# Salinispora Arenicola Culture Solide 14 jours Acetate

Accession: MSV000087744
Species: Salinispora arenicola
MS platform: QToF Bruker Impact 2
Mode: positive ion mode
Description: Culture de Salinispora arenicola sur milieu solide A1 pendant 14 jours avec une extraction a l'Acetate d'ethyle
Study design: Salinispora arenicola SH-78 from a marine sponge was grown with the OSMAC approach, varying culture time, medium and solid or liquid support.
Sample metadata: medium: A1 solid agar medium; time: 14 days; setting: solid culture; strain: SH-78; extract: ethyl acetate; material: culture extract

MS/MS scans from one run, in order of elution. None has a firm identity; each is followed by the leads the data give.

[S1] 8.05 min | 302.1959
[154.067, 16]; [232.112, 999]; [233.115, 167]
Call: Best ion formula, uncertain: C22H24N+. This scan alone may not settle the call.
Peaks:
232.112 = C17H14N+

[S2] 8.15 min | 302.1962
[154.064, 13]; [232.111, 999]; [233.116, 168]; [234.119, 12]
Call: Best ion formula, uncertain: C22H24N+. This scan alone may not settle the call.
Peaks:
232.111 = C17H14N+

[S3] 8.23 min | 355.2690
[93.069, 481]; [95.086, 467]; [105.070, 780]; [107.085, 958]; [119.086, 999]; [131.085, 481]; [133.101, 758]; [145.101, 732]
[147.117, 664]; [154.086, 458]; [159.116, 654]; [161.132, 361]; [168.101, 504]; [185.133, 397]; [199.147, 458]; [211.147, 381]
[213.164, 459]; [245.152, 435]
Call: Best ion formula, uncertain: C24H35O2+.
Peaks:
93.069 = C7H9+
95.086 = C7H11+
105.070 = C8H9+
107.085 = C8H11+
119.086 = C9H11+
131.085 = C10H11+
133.101 = C10H13+
145.101 = C11H13+
147.117 = C11H15+
159.116 = C12H15+
161.132 = C12H17+
185.133 = C14H17+
199.147 = C15H19+
211.147 = C16H19+
213.164 = C16H21+
245.152 = C16H21O2+

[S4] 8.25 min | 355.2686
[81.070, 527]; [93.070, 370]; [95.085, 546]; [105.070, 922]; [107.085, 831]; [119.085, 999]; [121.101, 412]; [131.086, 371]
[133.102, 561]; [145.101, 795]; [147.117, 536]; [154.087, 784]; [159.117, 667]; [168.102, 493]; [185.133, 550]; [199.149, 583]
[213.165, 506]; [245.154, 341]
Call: Best ion formula, uncertain: C24H35O2+. This scan alone may not settle the call.
Peaks:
81.070 = C6H9+
93.070 = C7H9+
95.085 = C7H11+
105.070 = C8H9+
107.085 = C8H11+
119.085 = C9H11+
121.101 = C9H13+
131.086 = C10H11+
133.102 = C10H13+
145.101 = C11H13+
147.117 = C11H15+
159.117 = C12H15+
185.133 = C14H17+
199.149 = C15H19+
213.165 = C16H21+
245.154 = C16H21O2+

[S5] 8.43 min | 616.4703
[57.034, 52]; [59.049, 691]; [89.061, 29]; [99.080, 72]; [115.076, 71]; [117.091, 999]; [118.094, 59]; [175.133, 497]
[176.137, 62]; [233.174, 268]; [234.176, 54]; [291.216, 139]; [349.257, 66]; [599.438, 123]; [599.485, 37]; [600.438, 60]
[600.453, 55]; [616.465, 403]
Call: Likely PPG (10), CC(O)COC(C)COC(C)COC(C)COC(C)COC(C)COC(C)COC(C)COC(C)COC(C)CO or a close isomer (C30H62O11, [M+NH4]+).
Chance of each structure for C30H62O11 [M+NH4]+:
PPG (10), CC(O)COC(C)COC(C)COC(C)COC(C)COC(C)COC(C)COC(C)COC(C)COC(C)CO 45%
CC(O)COC(C)COC(C)COC(C)COC(C)COCC(C)OCC(C)OCC(C)OCC(C)OCC(C)O 10%
none of these 45%
Peaks:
57.034 = C3H5O+
59.049 = C3H7O+
99.080 = C6H11O+
115.076 = C6H11O2+
117.091 = C6H13O2+
175.133 = C9H19O3+
233.174 = C12H25O4+
291.216 = C15H31O5+
599.438 = C30H63O11+
616.465 = precursor

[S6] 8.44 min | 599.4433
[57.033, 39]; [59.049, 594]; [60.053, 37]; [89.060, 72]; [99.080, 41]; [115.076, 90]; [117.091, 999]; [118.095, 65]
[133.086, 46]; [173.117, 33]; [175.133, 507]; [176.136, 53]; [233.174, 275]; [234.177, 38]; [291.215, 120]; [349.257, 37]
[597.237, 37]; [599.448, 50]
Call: [M+H]+ of C30H62O11; a weak lead is PPG (10), CC(O)COC(C)COC(C)COC(C)COC(C)COC(C)COC(C)COC(C)COC(C)COC(C)CO or something close to it. This ion alone may not settle the call.
Peaks:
59.049 = C3H7O+
89.060 = C4H9O2+
99.080 = C6H11O+
115.076 = C6H11O2+
117.091 = C6H13O2+
133.086 = C6H13O3+
175.133 = C9H19O3+
233.174 = C12H25O4+
291.215 = C15H31O5+

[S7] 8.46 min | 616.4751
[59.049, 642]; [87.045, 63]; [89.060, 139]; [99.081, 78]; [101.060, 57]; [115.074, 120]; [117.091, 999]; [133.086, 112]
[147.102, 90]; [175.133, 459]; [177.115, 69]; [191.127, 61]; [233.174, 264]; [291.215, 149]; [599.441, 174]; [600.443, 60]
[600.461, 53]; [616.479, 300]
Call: Likely PPG (10), CC(O)COC(C)COC(C)COC(C)COC(C)COC(C)COC(C)COC(C)COC(C)COC(C)CO or a close isomer (C30H62O11, [M+NH4]+). This scan alone may not settle the call.
Chance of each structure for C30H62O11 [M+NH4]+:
PPG (10), CC(O)COC(C)COC(C)COC(C)COC(C)COC(C)COC(C)COC(C)COC(C)COC(C)CO 43%
CC(O)COC(C)COC(C)COC(C)COC(C)COCC(C)OCC(C)OCC(C)OCC(C)OCC(C)O 9%
none of these 48%
Peaks:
59.049 = C3H7O+
87.045 = C4H7O2+
89.060 = C4H9O2+
99.081 = C6H11O+
101.060 = C5H9O2+
115.074 = C6H11O2+
117.091 = C6H13O2+
133.086 = C6H13O3+
147.102 = C7H15O3+
175.133 = C9H19O3+
191.127 = C9H19O4+
233.174 = C12H25O4+
291.215 = C15H31O5+

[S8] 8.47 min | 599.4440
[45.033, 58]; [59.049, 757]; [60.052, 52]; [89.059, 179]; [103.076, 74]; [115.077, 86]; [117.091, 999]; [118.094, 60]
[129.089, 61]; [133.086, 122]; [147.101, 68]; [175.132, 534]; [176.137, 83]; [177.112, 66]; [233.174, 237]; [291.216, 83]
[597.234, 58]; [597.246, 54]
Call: [M+H]+ of C30H62O11; a weak lead is PPG (10), CC(O)COC(C)COC(C)COC(C)COC(C)COC(C)COC(C)COC(C)COC(C)COC(C)CO or something close to it. This ion alone may not settle the call.
Peaks:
45.033 = C2H5O+
59.049 = C3H7O+
89.059 = C4H9O2+
103.076 = C5H11O2+
117.091 = C6H13O2+
133.086 = C6H13O3+
147.101 = C7H15O3+
175.132 = C9H19O3+
177.112 = C8H17O4+
233.174 = C12H25O4+
291.216 = C15H31O5+

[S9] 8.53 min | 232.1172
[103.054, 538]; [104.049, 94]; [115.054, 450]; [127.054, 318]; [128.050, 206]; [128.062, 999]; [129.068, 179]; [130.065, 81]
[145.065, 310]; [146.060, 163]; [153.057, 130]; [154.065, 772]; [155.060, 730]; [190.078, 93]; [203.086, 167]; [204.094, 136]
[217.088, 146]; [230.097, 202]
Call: Ion C17H14N+, likely [M+H]+ of C17H13N; structure open.
Peaks:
103.054 = C8H7+
104.049 = C7H6N+
115.054 = C9H7+
127.054 = C10H7+
128.050 = C9H6N+
128.062 = C10H8+•
153.057 = C11H7N+•
154.065 = C11H8N+
203.086 = C16H11+
204.094 = C16H12+•
217.088 = C16H11N+•

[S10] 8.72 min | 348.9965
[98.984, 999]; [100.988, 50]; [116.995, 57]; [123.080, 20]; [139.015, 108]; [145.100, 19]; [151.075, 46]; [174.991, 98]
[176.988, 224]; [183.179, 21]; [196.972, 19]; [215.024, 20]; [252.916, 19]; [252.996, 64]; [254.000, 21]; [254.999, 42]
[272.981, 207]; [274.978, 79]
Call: Best ion formula, uncertain: C9H18Cl3NaO4P+.

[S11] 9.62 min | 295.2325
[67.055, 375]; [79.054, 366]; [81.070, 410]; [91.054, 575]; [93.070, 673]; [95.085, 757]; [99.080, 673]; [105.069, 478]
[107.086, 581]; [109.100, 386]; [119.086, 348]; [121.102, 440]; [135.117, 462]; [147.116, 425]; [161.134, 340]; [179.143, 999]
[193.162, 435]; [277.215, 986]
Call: Best ion formula, uncertain: C18H31O3+. This scan alone may not settle the call.
Peaks:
67.055 = C5H7+
79.054 = C6H7+
81.070 = C6H9+
91.054 = C7H7+
93.070 = C7H9+
95.085 = C7H11+
99.080 = C6H11O+
105.069 = C8H9+
107.086 = C8H11+
109.100 = C8H13+
119.086 = C9H11+
121.102 = C9H13+
135.117 = C10H15+
147.116 = C11H15+
179.143 = C12H19O+
277.215 = C18H29O2+

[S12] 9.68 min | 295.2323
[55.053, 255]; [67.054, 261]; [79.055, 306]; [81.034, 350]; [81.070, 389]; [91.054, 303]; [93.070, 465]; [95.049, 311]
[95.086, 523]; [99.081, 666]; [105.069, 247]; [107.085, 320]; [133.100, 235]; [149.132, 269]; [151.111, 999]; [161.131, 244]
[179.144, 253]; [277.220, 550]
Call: Best ion formula, uncertain: C18H31O3+.
Peaks:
55.053 = C4H7+
67.054 = C5H7+
79.055 = C6H7+
81.034 = C5H5O+
81.070 = C6H9+
91.054 = C7H7+
93.070 = C7H9+
95.049 = C6H7O+
95.086 = C7H11+
99.081 = C6H11O+
105.069 = C8H9+
107.085 = C8H11+
133.100 = C10H13+
149.132 = C11H17+
179.144 = C12H19O+

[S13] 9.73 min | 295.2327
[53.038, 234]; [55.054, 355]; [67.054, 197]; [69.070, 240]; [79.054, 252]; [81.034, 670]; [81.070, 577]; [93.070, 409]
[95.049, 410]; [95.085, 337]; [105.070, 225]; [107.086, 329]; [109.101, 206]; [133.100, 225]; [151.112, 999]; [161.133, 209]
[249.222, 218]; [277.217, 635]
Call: Best ion formula, uncertain: C18H31O3+. This scan alone may not settle the call.
Peaks:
53.038 = C4H5+
55.054 = C4H7+
67.054 = C5H7+
69.070 = C5H9+
79.054 = C6H7+
81.034 = C5H5O+
81.070 = C6H9+
93.070 = C7H9+
95.049 = C6H7O+
95.085 = C7H11+
105.070 = C8H9+
107.086 = C8H11+
109.101 = C8H13+
133.100 = C10H13+
151.112 = C10H15O+
161.133 = C12H17+
249.222 = C17H29O+
277.217 = C18H29O2+

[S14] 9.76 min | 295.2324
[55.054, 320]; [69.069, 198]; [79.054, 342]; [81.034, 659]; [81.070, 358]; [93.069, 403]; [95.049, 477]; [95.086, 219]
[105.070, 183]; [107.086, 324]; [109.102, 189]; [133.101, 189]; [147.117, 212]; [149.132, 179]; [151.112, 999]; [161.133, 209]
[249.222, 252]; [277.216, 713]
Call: Best ion formula, uncertain: C18H31O3+. This scan alone may not settle the call.
Peaks:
55.054 = C4H7+
69.069 = C5H9+
79.054 = C6H7+
81.034 = C5H5O+
81.070 = C6H9+
93.069 = C7H9+
95.049 = C6H7O+
95.086 = C7H11+
105.070 = C8H9+
107.086 = C8H11+
109.102 = C8H13+
133.101 = C10H13+
147.117 = C11H15+
149.132 = C11H17+
151.112 = C10H15O+
161.133 = C12H17+
249.222 = C17H29O+
277.216 = C18H29O2+

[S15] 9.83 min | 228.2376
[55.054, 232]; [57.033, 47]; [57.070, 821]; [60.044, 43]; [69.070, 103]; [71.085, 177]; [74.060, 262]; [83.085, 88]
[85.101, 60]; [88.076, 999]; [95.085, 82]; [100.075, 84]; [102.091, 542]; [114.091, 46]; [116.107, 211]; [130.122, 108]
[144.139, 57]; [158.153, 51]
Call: [M+H]+ of C14H29NO; a weak lead is Tetradecanamide, CCCCCCCCCCCCCC(N)=O or something close to it.
Chance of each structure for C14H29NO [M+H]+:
Tetradecanamide, CCCCCCCCCCCCCC(N)=O 24%
none of these 76%
Peaks:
55.054 = C4H7+
57.033 = C3H5O+
57.070 = C4H9+
60.044 = C2H6NO+
69.070 = C5H9+
71.085 = C5H11+
74.060 = C3H8NO+
83.085 = C6H11+
85.101 = C6H13+
88.076 = C4H10NO+
95.085 = C7H11+
100.075 = C5H10NO+
102.091 = C5H12NO+
114.091 = C6H12NO+
116.107 = C6H14NO+
130.122 = C7H16NO+
144.139 = C8H18NO+
158.153 = C9H20NO+

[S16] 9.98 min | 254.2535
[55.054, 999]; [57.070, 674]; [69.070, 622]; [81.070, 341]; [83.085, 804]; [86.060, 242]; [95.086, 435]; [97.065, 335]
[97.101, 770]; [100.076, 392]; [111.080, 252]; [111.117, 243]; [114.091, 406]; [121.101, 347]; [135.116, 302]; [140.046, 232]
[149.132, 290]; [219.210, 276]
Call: Ion C16H32NO+, likely [M+H]+ of C16H31NO; structure open.
Peaks:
55.054 = C4H7+
57.070 = C4H9+
69.070 = C5H9+
81.070 = C6H9+
83.085 = C6H11+
86.060 = C4H8NO+
95.086 = C7H11+
97.065 = C6H9O+
97.101 = C7H13+
100.076 = C5H10NO+
111.080 = C7H11O+
111.117 = C8H15+
114.091 = C6H12NO+
121.101 = C9H13+
219.210 = C16H27+

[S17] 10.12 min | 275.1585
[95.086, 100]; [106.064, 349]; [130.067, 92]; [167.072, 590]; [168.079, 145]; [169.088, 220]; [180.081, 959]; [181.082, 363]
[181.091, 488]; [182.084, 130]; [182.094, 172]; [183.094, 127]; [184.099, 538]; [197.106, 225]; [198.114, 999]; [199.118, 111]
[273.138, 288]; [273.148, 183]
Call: Ion C19H19N2+, likely [M+H]+ of C19H18N2; structure open.
Chance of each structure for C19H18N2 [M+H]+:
2-N-(2-methylphenyl)-1-N-phenylbenzene-1,2-diamine, Cc1ccccc1Nc1ccccc1Nc1ccccc1 13%
PTPD, Cc1ccccc1Nc1ccc(Nc2ccccc2)cc1 4%
2-N-(4-methylphenyl)-1-N-phenylbenzene-1,2-diamine, Cc1ccc(Nc2ccccc2Nc2ccccc2)cc1 4%
none of these 79%
Peaks:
95.086 = C7H11+
167.072 = C12H9N+•
169.088 = C12H11N+•
180.081 = C13H10N+
184.099 = C12H12N2+•
198.114 = C13H14N2+•

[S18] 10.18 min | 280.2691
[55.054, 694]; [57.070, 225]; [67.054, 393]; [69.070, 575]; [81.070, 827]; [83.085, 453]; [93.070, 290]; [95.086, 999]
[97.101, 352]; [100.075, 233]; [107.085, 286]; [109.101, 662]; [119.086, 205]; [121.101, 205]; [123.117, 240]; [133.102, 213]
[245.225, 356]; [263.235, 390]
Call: A weak lead: FA 18:2 amide, C18H33NO, [M+H]+. This scan alone may not settle the call.
Peaks:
55.054 = C4H7+
57.070 = C4H9+
67.054 = C5H7+
69.070 = C5H9+
81.070 = C6H9+
83.085 = C6H11+
93.070 = C7H9+
95.086 = C7H11+
97.101 = C7H13+
100.075 = C5H10NO+
107.085 = C8H11+
109.101 = C8H13+
119.086 = C9H11+
121.101 = C9H13+
123.117 = C9H15+
133.102 = C10H13+
245.225 = C18H29+
263.235 = C18H31O+

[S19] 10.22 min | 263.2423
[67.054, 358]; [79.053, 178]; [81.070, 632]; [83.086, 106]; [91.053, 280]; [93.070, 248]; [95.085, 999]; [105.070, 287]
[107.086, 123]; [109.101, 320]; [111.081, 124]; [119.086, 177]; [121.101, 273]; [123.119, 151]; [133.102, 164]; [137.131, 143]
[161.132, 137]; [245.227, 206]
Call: The ion is C18H31O+. Likely class: Fatty Acyls. This scan alone may not settle the call.
Peaks:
67.054 = C5H7+
81.070 = C6H9+
83.086 = C6H11+
91.053 = C7H7+
93.070 = C7H9+
95.085 = C7H11+
105.070 = C8H9+
107.086 = C8H11+
109.101 = C8H13+
111.081 = C7H11O+
119.086 = C9H11+
121.101 = C9H13+
133.102 = C10H13+
161.132 = C12H17+
245.227 = C18H29+

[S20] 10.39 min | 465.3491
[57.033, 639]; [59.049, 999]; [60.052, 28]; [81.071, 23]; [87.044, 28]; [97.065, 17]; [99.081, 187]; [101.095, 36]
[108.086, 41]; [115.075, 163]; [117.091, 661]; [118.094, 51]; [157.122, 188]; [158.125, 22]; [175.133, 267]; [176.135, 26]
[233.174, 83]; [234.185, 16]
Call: Best ion formula, uncertain: C24H49O8+.
Chance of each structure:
PPG (8), CC(O)COC(C)COC(C)COC(C)COC(C)COC(C)COC(C)COC(C)CO as [M+H-H2O]+ 21%
C=CCOCC(C)OCC(C)OCC(C)OCC(C)OCC(C)OCC(C)OCC(C)O as [M+H]+ (in silico) 3%
none of these 76%
Peaks:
57.033 = C3H5O+
59.049 = C3H7O+
99.081 = C6H11O+
115.075 = C6H11O2+
117.091 = C6H13O2+
157.122 = C9H17O2+
175.133 = C9H19O3+
233.174 = C12H25O4+

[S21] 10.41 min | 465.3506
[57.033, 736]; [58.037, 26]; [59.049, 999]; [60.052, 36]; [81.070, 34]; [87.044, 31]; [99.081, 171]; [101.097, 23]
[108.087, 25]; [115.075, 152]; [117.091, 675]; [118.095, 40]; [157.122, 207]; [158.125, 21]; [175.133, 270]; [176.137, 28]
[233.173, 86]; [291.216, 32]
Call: Best ion formula, uncertain: C24H49O8+. Likely class: Organooxygen compounds.
Chance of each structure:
PPG (8), CC(O)COC(C)COC(C)COC(C)COC(C)COC(C)COC(C)COC(C)CO as [M+H-H2O]+ 21%
C=CCOCC(C)OCC(C)OCC(C)OCC(C)OCC(C)OCC(C)OCC(C)O as [M+H]+ (in silico) 3%
none of these 76%
Peaks:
57.033 = C3H5O+
59.049 = C3H7O+
99.081 = C6H11O+
115.075 = C6H11O2+
117.091 = C6H13O2+
157.122 = C9H17O2+
175.133 = C9H19O3+
233.173 = C12H25O4+

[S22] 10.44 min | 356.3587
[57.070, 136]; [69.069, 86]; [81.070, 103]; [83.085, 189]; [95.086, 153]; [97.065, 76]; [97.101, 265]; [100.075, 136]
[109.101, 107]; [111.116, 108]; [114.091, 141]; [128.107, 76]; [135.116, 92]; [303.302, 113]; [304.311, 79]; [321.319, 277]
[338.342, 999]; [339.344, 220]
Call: Ion C22H46NO2+, likely [M+H]+ of C22H45NO2; structure open. Likely class: Fatty Acyls.
Peaks:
57.070 = C4H9+
69.069 = C5H9+
81.070 = C6H9+
83.085 = C6H11+
95.086 = C7H11+
97.065 = C6H9O+
97.101 = C7H13+
100.075 = C5H10NO+
109.101 = C8H13+
111.116 = C8H15+
114.091 = C6H12NO+
128.107 = C7H14NO+
135.116 = C10H15+
338.342 = C22H44NO+

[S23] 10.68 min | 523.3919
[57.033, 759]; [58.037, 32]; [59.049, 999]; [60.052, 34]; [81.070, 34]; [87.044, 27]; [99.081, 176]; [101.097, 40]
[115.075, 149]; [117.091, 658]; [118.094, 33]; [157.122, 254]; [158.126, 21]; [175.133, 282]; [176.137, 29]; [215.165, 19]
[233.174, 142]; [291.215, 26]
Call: Best ion formula, uncertain: C27H55O9+. This ion alone may not settle the call.
Peaks:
57.033 = C3H5O+
59.049 = C3H7O+
99.081 = C6H11O+
115.075 = C6H11O2+
117.091 = C6H13O2+
157.122 = C9H17O2+
175.133 = C9H19O3+
233.174 = C12H25O4+

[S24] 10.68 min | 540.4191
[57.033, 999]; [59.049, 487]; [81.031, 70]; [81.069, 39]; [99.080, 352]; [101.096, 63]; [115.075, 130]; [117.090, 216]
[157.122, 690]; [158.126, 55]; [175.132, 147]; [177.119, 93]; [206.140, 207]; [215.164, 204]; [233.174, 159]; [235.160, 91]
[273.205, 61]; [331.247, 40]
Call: The ion is C27H58NO9+. This scan alone may not settle the call.
Peaks:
57.033 = C3H5O+
59.049 = C3H7O+
99.080 = C6H11O+
101.096 = C6H13O+
115.075 = C6H11O2+
117.090 = C6H13O2+
157.122 = C9H17O2+
175.132 = C9H19O3+
206.140 = C9H20NO4+
215.164 = C12H23O3+
233.174 = C12H25O4+
273.205 = C15H29O4+

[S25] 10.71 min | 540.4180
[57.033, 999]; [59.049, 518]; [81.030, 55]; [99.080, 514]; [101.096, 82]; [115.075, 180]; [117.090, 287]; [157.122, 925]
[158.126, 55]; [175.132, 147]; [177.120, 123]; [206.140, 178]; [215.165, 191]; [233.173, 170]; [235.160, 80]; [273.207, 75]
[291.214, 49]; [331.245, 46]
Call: Ion C27H58NO9+, likely [M+NH4]+ of C27H54O9; structure open. Likely class: Organooxygen compounds.
Chance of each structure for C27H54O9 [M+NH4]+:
C=CCOCC(C)OCC(C)OCC(C)OCC(C)OCC(C)OCC(C)OCC(C)OCC(C)O (in silico) 19%
C=CCOC(C)COC(C)COC(C)COC(C)COC(C)COC(C)COC(C)COC(C)CO (in silico) 3%
none of these 78%
Peaks:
57.033 = C3H5O+
59.049 = C3H7O+
99.080 = C6H11O+
101.096 = C6H13O+
115.075 = C6H11O2+
117.090 = C6H13O2+
157.122 = C9H17O2+
175.132 = C9H19O3+
215.165 = C12H23O3+
233.173 = C12H25O4+
273.207 = C15H29O4+
291.214 = C15H31O5+
